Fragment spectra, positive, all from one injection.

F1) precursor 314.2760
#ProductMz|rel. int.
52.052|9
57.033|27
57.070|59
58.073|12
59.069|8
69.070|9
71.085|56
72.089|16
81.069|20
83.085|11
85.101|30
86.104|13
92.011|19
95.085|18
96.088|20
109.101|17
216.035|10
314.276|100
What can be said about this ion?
Tentatively the lipid MG 16:0 (C19H38O4, [M+H-H2O]+). What was isolated is the M+1 isotope of that ion. Elutes at 20.9 min. Energy setting: 30.

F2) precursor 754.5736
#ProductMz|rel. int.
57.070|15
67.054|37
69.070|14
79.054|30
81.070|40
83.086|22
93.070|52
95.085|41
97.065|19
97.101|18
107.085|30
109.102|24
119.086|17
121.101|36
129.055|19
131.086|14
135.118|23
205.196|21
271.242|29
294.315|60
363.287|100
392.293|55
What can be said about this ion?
Ion formula C43H81NO7P+; adduct and structure open. Elutes at 21.3 min. Energy setting: 30.
Assigned peaks: 57.070 = C4H9+ | 67.054 = C5H7+ | 69.070 = C5H9+ | 79.054 = C6H7+ | 81.070 = C6H9+ | 83.086 = C6H11+ | 93.070 = C7H9+ | 95.085 = C7H11+ | 97.065 = C6H9O+ | 97.101 = C7H13+ | 107.085 = C8H11+ | 109.102 = C8H13+ | 119.086 = C9H11+ | 121.101 = C9H13+ | 129.055 = C6H9O3+ | 131.086 = C10H11+ | 271.242 = C20H31+ | 294.315 = C20H40N+ | 392.293 = C27H38NO+

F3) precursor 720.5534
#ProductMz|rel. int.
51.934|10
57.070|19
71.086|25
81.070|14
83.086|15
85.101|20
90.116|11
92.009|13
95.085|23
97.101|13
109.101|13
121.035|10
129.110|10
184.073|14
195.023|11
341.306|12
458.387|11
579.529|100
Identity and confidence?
Ion formula C39H79NO8P+; adduct and structure open. Elutes at 21.0 min. Energy setting: 30.
Assigned peaks: 57.070 = C4H9+ | 71.086 = C5H11+ | 81.070 = C6H9+ | 83.086 = C6H11+ | 85.101 = C6H13+ | 95.085 = C7H11+ | 97.101 = C7H13+ | 109.101 = C8H13+ | 184.073 = C5H15NO4P+

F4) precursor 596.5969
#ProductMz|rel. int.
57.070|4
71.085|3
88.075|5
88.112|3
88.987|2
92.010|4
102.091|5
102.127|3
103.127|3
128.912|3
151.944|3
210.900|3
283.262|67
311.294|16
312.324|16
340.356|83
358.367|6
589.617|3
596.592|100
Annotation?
Ranked ion formulas (unconfirmed): C38H78NO3+ (68% of fragment height). The first would be C38H77NO3 as [M+H]+. Assuming C38H78NO3+: peaks explained: 358.367 C22H48NO2+, 340.356 C22H46NO+, 311.294 C20H39O2+, 283.262 C18H35O2+, 102.091 C5H12NO+, 88.075 C4H10NO+, 57.070 C4H9+. Elutes at 21.6 min. Energy setting: 30.

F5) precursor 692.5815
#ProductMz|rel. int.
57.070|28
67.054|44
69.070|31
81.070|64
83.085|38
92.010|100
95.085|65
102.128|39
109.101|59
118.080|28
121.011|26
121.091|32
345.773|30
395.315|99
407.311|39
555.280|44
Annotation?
Best ion formula, uncertain: C42H78NO6+. Elutes at 21.7 min. Energy setting: 30.
Assigned peaks: 57.070 = C4H9+ | 67.054 = C5H7+ | 69.070 = C5H9+ | 81.070 = C6H9+ | 83.085 = C6H11+ | 95.085 = C7H11+ | 109.101 = C8H13+ | 395.315 = C24H43O4+

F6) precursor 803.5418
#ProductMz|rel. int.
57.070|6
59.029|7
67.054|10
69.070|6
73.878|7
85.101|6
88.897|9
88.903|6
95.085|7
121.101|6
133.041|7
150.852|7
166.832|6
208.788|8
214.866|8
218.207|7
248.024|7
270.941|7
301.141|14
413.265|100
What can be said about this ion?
Best ion formula, uncertain: C48H76NaO8+. Elutes at 22.7 min. Energy setting: 30.
Assigned peaks: 57.070 = C4H9+ | 67.054 = C5H7+ | 69.070 = C5H9+ | 85.101 = C6H13+ | 95.085 = C7H11+ | 121.101 = C9H13+ | 301.141 = C16H22NaO4+ | 413.265 = C24H38NaO4+

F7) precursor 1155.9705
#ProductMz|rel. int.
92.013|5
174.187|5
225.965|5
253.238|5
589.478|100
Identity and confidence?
Ion formula C70H132NaO10+; adduct and structure open. Another ion of the same compound would help confirm this. Much of the strong signal is not assigned to this ion. Elutes at 20.9 min. Energy setting: 30.

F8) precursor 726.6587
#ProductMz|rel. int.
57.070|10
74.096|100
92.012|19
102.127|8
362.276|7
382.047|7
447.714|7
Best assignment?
Best ion formula, uncertain: C44H88NO6+. This scan alone may not settle the call. Elutes at 22.8 min. Energy setting: 30.
Assigned peaks: 57.070 = C4H9+ | 74.096 = C4H12N+ | 102.127 = C6H16N+

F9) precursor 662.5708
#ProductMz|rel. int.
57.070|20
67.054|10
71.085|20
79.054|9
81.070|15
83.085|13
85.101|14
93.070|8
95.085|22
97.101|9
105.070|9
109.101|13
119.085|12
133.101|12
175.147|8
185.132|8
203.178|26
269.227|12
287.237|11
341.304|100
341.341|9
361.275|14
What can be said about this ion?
Best ion formula, uncertain: C41H76NO5+. Elutes at 21.5 min. Energy setting: 30.
Assigned peaks: 57.070 = C4H9+ | 67.054 = C5H7+ | 71.085 = C5H11+ | 79.054 = C6H7+ | 81.070 = C6H9+ | 83.085 = C6H11+ | 85.101 = C6H13+ | 93.070 = C7H9+ | 95.085 = C7H11+ | 97.101 = C7H13+ | 105.070 = C8H9+ | 109.101 = C8H13+ | 119.085 = C9H11+ | 133.101 = C10H13+ | 175.147 = C13H19+ | 185.132 = C14H17+ | 203.178 = C15H23+ | 341.304 = C21H41O3+ | 341.341 = C22H45O2+ | 361.275 = C26H35N+•

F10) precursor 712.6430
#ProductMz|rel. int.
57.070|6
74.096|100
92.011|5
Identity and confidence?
Best ion formula, uncertain: C43H86NO6+. Elutes at 22.6 min. Energy setting: 30.
Assigned peaks: 57.070 = C4H9+ | 74.096 = C4H12N+

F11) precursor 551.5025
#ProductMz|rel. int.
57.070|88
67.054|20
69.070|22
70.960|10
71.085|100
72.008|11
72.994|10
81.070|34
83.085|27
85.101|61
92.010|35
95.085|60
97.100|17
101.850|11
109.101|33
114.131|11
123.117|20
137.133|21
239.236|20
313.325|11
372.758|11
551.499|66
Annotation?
Best ion formula, uncertain: C35H67O4+. Elutes at 21.5 min. Energy setting: 30.
Assigned peaks: 57.070 = C4H9+ | 67.054 = C5H7+ | 69.070 = C5H9+ | 71.085 = C5H11+ | 81.070 = C6H9+ | 83.085 = C6H11+ | 85.101 = C6H13+ | 95.085 = C7H11+ | 97.100 = C7H13+ | 109.101 = C8H13+ | 123.117 = C9H15+ | 137.133 = C10H17+ | 239.236 = C16H31O+ | 551.499 = C35H67O4+ (precursor)

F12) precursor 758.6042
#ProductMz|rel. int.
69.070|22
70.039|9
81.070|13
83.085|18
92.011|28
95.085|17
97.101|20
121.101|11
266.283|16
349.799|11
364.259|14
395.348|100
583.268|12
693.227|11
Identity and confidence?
Ion formula C43H85NO7P+; adduct and structure open. Elutes at 22.0 min. Energy setting: 30.
Assigned peaks: 69.070 = C5H9+ | 81.070 = C6H9+ | 83.085 = C6H11+ | 95.085 = C7H11+ | 97.101 = C7H13+ | 121.101 = C9H13+ | 266.283 = C18H36N+ | 364.259 = C22H36O4+•

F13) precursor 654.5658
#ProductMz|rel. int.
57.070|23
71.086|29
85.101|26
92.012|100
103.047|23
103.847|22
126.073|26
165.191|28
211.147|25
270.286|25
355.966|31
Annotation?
Low-mass fragments fit 85.101 C6H13+, 71.086 C5H11+, 57.070 C4H9+. Elutes at 23.1 min. Energy setting: 30.

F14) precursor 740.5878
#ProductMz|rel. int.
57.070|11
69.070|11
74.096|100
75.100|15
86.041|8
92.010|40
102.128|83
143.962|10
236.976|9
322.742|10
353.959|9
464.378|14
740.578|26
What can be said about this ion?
Low-mass fragments fit 102.128 C6H16N+, 74.096 C4H12N+, 69.070 C5H9+, 57.070 C4H9+. Elutes at 22.4 min. Energy setting: 30.

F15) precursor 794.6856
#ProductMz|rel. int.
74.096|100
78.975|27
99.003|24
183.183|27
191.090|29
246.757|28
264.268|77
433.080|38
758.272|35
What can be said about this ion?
Probably HexCer 42:1;O2, C48H93NO8, as [M+H-H2O]+. Elutes at 21.4 min. Energy setting: 30.
Assigned peaks: 74.096 = C4H12N+ | 191.090 = C8H15O5+ | 264.268 = C18H34N+

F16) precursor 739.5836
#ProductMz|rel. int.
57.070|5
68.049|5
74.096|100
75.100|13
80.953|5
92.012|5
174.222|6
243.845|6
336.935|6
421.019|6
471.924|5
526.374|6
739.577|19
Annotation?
Ion formula C45H80NaO6+; adduct and structure open. Another ion of the same compound would help confirm this. Much of the strong signal is not assigned to this ion. Elutes at 22.5 min. Energy setting: 30.

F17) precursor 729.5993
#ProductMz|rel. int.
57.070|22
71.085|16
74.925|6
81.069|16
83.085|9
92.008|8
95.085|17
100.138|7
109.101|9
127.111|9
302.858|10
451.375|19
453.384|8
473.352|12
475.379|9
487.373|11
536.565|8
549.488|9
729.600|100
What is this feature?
Best ion formula, uncertain: C44H82NaO6+. Elutes at 23.3 min. Energy setting: 30.
Assigned peaks: 57.070 = C4H9+ | 71.085 = C5H11+ | 81.069 = C6H9+ | 83.085 = C6H11+ | 95.085 = C7H11+ | 109.101 = C8H13+ | 127.111 = C8H15O+ | 451.375 = C26H52NaO4+ | 487.373 = C29H52NaO4+ | 549.488 = C35H65O4+ | 729.600 = C44H82NaO6+ (precursor)

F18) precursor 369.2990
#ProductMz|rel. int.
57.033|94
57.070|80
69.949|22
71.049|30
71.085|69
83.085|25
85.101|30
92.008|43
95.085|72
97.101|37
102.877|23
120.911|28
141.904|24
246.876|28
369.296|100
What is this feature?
Ranked ion formulas (unconfirmed): C22H41O4+ (65% of fragment height). The first would be C22H40O4 as [M+H]+. Assuming C22H41O4+: fragments: 97.101 C7H13+, 95.085 C7H11+, 85.101 C6H13+, 83.085 C6H11+, 71.085 C5H11+, 71.049 C4H7O+, 57.070 C4H9+, 57.033 C3H5O+. Elutes at 22.3 min. Energy setting: 30.

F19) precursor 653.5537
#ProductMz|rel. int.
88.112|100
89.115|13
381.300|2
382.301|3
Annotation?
Ion formula C39H74NO6+; adduct and structure open. What was isolated is the M+1 isotope of that ion. The spectrum may be mixed. Elutes at 21.4 min. Energy setting: 30.

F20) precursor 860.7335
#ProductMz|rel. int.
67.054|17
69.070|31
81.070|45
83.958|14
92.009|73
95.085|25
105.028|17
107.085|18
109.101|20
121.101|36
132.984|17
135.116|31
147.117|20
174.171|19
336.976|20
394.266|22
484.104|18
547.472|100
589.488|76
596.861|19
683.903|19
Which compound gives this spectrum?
Best ion formula, uncertain: C53H98NO7+. Elutes at 22.1 min. Energy setting: 30.
Assigned peaks: 67.054 = C5H7+ | 69.070 = C5H9+ | 81.070 = C6H9+ | 95.085 = C7H11+ | 107.085 = C8H11+ | 109.101 = C8H13+ | 121.101 = C9H13+ | 135.116 = C10H15+ | 147.117 = C11H15+ | 547.472 = C35H63O4+

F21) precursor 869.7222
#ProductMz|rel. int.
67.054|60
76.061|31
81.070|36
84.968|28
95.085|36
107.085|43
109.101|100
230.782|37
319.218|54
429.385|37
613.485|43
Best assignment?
Best ion formula, uncertain: C53H98NaO7+. Elutes at 23.3 min. Energy setting: 30.
Assigned peaks: 67.054 = C5H7+ | 81.070 = C6H9+ | 95.085 = C7H11+ | 107.085 = C8H11+ | 109.101 = C8H13+

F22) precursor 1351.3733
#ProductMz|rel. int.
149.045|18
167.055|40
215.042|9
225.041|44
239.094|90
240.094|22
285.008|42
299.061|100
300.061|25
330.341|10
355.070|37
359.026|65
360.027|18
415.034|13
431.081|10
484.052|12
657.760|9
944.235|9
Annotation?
Reads as siloxane background ion. Elutes at 23.0 min. Energy setting: 30.

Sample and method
Sample origin: Mus musculus
MS platform: Thermo Q Exactive Orbitrap
Preparation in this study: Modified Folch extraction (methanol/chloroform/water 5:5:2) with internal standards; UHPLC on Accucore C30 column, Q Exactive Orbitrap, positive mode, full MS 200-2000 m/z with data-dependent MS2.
Sample metadata: treatment: even-chain fatty acid mix (FA 16:0, FA 16:1(9Z)); strain: 3T3-L1; material: differentiated adipocytes (cultured cells); dose: 100 uM; genotype: wild type; time: 96 h
Data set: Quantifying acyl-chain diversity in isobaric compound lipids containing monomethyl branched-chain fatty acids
